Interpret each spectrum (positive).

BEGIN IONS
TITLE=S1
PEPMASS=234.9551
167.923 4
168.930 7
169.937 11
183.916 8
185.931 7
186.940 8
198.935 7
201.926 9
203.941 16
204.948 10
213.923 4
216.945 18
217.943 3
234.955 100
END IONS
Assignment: Likely inorganic or metal-containing ion. Elutes at 0.0 min.

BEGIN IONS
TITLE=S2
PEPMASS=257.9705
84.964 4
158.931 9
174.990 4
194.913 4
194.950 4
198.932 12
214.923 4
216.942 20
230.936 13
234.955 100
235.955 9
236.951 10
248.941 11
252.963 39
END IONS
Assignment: Likely inorganic or metal-containing ion. Elutes at 0.0 min.

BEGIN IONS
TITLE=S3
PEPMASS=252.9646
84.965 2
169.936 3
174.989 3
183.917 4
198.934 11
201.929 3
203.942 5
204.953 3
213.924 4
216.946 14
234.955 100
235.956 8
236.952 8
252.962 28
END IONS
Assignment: Likely inorganic or metal-containing ion. Elutes at 0.0 min.

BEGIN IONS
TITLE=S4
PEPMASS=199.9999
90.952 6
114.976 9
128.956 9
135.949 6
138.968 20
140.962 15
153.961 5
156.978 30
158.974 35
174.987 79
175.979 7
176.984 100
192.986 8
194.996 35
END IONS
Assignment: Likely inorganic or metal-containing ion. Elutes at 0.1 min.

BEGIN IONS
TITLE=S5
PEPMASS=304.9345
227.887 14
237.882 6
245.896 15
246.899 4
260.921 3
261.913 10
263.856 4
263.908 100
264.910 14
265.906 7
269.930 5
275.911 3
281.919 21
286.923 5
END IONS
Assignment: Likely inorganic or metal-containing ion. Elutes at 0.1 min.

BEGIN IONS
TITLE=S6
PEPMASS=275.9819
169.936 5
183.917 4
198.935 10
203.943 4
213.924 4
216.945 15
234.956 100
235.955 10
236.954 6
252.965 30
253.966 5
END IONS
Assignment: Likely inorganic or metal-containing ion. Elutes at 0.1 min.

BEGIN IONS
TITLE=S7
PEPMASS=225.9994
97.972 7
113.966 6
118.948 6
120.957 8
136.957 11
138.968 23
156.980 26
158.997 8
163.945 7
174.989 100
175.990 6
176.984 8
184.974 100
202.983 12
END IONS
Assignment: Likely inorganic or metal-containing ion. Elutes at 0.1 min.

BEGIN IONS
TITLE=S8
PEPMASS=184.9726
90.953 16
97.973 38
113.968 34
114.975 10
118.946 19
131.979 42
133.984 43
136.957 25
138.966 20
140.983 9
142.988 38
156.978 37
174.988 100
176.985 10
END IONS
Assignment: Likely inorganic or metal-containing ion. Elutes at 0.2 min.

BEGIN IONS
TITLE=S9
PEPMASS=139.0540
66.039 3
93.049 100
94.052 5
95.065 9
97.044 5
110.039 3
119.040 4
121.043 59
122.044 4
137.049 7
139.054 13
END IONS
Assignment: Precursor loses H2O to 121.043, CH2O2 to 93.049. Tentative formulas, best first: C3H11N2O2S+ 0.54. Top candidate: [M+H]+ of C3H10N2O2S. Under C3H11N2O2S+: fragments: 121.043 C3H9N2OS+, 93.049 C2H9N2S+. Elutes at 0.3 min.

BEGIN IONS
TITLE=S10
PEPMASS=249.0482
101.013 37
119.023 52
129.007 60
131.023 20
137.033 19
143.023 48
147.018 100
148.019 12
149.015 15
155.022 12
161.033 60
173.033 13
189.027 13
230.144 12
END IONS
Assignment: Reads as calcium adduct ion (CaC11H14N2Cl+). Elutes at 0.4 min.

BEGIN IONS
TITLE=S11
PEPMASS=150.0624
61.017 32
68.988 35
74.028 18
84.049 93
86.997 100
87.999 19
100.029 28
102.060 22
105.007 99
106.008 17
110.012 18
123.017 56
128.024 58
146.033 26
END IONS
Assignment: Precursor loses CH4S to 102.060. Elutes at 0.4 min.

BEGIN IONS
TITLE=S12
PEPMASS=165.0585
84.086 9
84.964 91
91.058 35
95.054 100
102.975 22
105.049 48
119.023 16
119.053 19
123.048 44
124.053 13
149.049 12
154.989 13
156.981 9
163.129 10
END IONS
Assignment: Likely inorganic or metal-containing ion. This scan alone may not settle the call. Elutes at 0.4 min.

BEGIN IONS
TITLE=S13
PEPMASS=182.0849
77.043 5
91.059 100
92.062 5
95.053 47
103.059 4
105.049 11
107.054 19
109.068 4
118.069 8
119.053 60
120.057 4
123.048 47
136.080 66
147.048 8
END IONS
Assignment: Precursor loses CH2O2 to 136.080, C2H5NO2 to 107.054. Tentative formulas, best first: C6H16NO3S+ 0.86. Top candidate: [M+H]+ of C6H15NO3S. Under C6H16NO3S+: assigned ions: 147.048 C6H11O2S+, 136.080 C5H14NOS+, 123.048 C4H11O2S+, 119.053 C5H11OS+, 118.069 C5H12NS+, 107.054 C4H11OS+, 91.059 C4H11S+, 77.043 C3H9S+. Elutes at 0.4 min.

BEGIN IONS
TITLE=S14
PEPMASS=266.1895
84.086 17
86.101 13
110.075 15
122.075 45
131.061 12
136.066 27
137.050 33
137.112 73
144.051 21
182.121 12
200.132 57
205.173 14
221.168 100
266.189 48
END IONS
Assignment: Precursor loses CH3NO to 221.168. Elutes at 0.5 min.

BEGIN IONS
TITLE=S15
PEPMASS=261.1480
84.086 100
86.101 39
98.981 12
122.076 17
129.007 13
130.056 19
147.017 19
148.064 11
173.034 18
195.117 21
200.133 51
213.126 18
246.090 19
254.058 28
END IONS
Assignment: Unknown. Elutes at 0.6 min.

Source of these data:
Source: Mus musculus
MS platform: impact
Material: feces
Time: day 24 post-infection
Treatment: Trypanosoma cruzi infection (CL+Luc)
Health: Chagas disease (infected)
Infection phase: post
Extract: 50% methanol
Method: LC-MS C18 positive ESI, maXis Impact
Latitude and longitude as deposited: 32.84 N, 117.26 W
MassIVE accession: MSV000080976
